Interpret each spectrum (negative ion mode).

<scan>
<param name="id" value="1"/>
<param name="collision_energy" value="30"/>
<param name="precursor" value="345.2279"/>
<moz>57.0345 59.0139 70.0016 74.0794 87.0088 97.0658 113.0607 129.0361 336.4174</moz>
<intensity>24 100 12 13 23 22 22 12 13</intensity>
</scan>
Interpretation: Tentative composition C18H33O6-. The spectrum may be mixed. tR 478 s.
Peaks:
- 57.0345 C3H5O-
- 59.0139 C2H3O2-
- 87.0088 C3H3O3-
- 97.0658 C6H9O-
- 113.0607 C6H9O2-

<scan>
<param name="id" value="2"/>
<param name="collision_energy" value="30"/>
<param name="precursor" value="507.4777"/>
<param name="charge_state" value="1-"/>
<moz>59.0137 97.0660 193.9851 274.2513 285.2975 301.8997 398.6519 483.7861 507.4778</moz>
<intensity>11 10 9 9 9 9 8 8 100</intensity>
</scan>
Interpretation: Tentative composition C33H63O3-. A better scan would help confirm this. The spectrum may be mixed. tR 478 s.

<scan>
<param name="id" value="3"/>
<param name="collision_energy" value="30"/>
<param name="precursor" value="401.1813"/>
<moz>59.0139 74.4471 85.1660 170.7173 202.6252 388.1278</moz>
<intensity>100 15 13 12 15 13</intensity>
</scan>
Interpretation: The ion is C19H29O9-. A better scan would help confirm this. The spectrum may be mixed. tR 479 s.
Peaks:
- 59.0139 C2H3O2-

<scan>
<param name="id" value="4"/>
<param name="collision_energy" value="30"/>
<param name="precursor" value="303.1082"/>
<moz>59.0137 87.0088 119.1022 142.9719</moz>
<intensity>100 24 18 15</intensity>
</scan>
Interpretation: Tentative composition C13H19O8-. The spectrum may be mixed. tR 481 s.
Peaks:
- 59.0137 C2H3O2-
- 87.0088 C3H3O3-

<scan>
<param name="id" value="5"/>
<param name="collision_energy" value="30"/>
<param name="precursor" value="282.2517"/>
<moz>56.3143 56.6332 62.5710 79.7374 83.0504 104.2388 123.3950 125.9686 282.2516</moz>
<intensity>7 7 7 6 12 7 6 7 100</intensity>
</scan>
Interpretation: Tentative composition C18H33O2-. What was isolated is the M+1 isotope of that ion. tR 478 s.

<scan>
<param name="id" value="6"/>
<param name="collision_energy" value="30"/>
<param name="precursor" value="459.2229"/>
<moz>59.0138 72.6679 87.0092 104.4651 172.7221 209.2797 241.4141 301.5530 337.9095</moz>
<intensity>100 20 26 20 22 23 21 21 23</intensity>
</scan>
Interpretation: Tentative composition C22H35O10-. A better scan would help confirm this. Some main peaks are unassigned, so the spectrum may be mixed. The spectrum may be mixed. tR 482 s.

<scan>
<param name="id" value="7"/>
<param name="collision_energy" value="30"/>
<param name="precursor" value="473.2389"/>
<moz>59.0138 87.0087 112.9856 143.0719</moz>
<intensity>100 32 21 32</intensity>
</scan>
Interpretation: Tentative composition C23H37O10-. This ion alone may not settle the call. The spectrum may be mixed. tR 480 s.
Peaks:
- 59.0138 C2H3O2-
- 87.0087 C3H3O3-
- 143.0719 C7H11O3-

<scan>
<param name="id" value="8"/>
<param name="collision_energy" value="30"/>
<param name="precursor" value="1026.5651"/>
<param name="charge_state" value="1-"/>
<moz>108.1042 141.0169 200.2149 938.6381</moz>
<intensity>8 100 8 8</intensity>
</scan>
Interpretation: Tentative composition C54H84F3NO12P-. This ion alone may not settle the call. tR 479 s.
Peaks:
- 141.0169 C4H4F3O2-

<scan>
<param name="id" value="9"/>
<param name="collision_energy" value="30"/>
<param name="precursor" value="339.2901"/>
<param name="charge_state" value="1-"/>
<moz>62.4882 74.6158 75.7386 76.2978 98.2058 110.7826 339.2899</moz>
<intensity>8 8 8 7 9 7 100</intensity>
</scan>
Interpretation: Tentative composition C21H39O3-. A better scan would help confirm this. The spectrum may be mixed. tR 480 s.

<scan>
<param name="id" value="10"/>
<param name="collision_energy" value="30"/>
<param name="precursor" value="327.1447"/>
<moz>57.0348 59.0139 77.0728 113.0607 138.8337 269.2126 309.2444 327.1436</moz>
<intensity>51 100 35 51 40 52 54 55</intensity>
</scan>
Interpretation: Tentative composition C16H23O7-. The spectrum may be mixed. tR 480 s.
Peaks:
- 57.0348 C3H5O-
- 59.0139 C2H3O2-
- 113.0607 C6H9O2-
- 327.1436 precursor

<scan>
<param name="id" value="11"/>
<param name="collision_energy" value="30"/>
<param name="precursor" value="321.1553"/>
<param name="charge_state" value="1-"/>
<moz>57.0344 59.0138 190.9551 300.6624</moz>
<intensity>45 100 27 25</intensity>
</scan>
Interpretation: The ion is C14H25O8-. tR 479 s.
Peaks:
- 57.0344 C3H5O-
- 59.0138 C2H3O2-

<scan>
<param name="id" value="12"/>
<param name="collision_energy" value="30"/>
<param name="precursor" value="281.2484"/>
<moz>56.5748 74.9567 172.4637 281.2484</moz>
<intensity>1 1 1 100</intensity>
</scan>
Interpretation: Tentative composition C18H33O2-. A better scan would help confirm this. tR 478 s.

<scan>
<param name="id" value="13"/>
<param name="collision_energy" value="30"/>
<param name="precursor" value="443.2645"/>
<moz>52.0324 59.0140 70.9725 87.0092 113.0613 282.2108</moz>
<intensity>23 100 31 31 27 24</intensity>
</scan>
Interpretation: Tentative composition C23H39O8-. The spectrum may be mixed. tR 481 s.
Peaks:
- 59.0140 C2H3O2-
- 87.0092 C3H3O3-
- 113.0613 C6H9O2-

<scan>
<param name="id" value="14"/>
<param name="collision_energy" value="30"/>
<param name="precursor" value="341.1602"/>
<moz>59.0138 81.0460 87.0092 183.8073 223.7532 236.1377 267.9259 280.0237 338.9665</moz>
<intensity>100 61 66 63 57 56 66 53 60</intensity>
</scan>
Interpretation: Tentative composition C17H25O7-. The spectrum may be mixed. tR 478 s.

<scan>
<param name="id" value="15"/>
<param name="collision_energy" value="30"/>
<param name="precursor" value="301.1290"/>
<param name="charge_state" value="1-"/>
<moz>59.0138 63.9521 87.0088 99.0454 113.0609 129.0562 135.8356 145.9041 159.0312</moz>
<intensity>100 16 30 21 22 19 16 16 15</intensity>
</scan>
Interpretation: Tentative composition C14H21O7-. The spectrum may be mixed. tR 482 s.
Peaks:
- 59.0138 C2H3O2-
- 87.0088 C3H3O3-
- 99.0454 C5H7O2-
- 113.0609 C6H9O2-
- 129.0562 C6H9O3-

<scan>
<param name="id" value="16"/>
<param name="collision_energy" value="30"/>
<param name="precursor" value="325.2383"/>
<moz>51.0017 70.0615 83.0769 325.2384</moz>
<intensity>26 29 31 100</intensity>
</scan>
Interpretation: Tentative composition C19H33O4-. A better scan would help confirm this. The spectrum may be mixed. tR 478 s.

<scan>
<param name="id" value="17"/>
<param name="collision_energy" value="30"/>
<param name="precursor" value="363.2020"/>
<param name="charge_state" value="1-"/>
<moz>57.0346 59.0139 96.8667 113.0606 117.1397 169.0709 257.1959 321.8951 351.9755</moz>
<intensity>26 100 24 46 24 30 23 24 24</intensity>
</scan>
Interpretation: Tentative composition C17H31O8-. tR 482 s.
Peaks:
- 57.0346 C3H5O-
- 59.0139 C2H3O2-
- 113.0606 C6H9O2-
- 169.0709 C5H13O6-

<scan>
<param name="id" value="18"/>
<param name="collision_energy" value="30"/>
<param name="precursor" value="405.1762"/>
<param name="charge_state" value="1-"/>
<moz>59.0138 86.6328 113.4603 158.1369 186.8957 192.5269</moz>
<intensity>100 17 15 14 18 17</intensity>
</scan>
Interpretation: Tentative composition C18H29O10-. The spectrum may be mixed. tR 482 s.
Peaks:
- 59.0138 C2H3O2-

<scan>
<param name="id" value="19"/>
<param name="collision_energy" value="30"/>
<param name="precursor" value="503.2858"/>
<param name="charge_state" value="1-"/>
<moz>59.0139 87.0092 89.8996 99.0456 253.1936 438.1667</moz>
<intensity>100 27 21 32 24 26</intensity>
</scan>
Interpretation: Tentative composition C25H43O10-. This ion alone may not settle the call. The spectrum may be mixed. tR 481 s.
Peaks:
- 59.0139 C2H3O2-
- 87.0092 C3H3O3-
- 99.0456 C5H7O2-

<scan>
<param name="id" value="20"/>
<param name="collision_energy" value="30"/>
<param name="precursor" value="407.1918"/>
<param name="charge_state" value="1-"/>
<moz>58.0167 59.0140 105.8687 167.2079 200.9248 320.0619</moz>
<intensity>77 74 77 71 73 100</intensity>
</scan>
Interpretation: Tentative composition C18H31O10-. A better scan would help confirm this. Some main peaks are unassigned, so the spectrum may be mixed. tR 478 s.

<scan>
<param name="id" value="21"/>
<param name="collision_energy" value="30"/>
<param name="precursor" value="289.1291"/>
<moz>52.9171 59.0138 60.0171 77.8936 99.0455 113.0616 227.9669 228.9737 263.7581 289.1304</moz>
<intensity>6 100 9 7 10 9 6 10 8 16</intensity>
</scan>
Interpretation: The ion is C13H21O7-. A better scan would help confirm this. The spectrum may be mixed. tR 480 s.
Peaks:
- 59.0138 C2H3O2-
- 99.0455 C5H7O2-
- 113.0616 C6H9O2-
- 289.1304 precursor

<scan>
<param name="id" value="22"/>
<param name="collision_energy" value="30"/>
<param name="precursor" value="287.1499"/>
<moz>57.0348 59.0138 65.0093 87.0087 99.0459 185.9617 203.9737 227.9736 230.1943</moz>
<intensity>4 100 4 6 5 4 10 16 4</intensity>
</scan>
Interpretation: Tentative composition C14H23O6-. The spectrum may be mixed. tR 479 s.
Peaks:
- 57.0348 C3H5O-
- 59.0138 C2H3O2-
- 87.0087 C3H3O3-
- 99.0459 C5H7O2-

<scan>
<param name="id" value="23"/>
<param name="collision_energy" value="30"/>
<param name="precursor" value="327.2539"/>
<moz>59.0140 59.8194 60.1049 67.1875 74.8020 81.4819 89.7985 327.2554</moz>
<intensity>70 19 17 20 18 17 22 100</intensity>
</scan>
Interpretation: The ion is C19H35O4-. A better scan would help confirm this. The spectrum may be mixed. tR 478 s.

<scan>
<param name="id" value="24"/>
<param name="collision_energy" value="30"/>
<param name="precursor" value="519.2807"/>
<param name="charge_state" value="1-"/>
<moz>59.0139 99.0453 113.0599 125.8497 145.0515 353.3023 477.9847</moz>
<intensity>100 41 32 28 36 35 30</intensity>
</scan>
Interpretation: Tentative composition C25H43O11-. This ion alone may not settle the call. tR 481 s.
Peaks:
- 59.0139 C2H3O2-
- 99.0453 C5H7O2-
- 113.0599 C6H9O2-
- 145.0515 C6H9O4-

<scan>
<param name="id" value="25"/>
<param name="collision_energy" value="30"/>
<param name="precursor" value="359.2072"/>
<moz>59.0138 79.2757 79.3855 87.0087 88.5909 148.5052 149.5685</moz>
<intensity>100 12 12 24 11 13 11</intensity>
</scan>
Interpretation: The ion is C18H31O7-. The spectrum may be mixed. tR 482 s.
Peaks:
- 59.0138 C2H3O2-
- 87.0087 C3H3O3-

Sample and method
Sample origin: Caenorhabditis elegans
Acquired on: Thermo Orbitrap ID-X Tribrid
Time: day 1 adult
Material: whole worms (day 1 adults)
Medium: NGM plates with OP50, 51 mM NaCl
Genotype: osm-8(dr170) mutant
Method: negative mode lipidomics, C18
Run details: sample source: C.Elegans tissue
Study: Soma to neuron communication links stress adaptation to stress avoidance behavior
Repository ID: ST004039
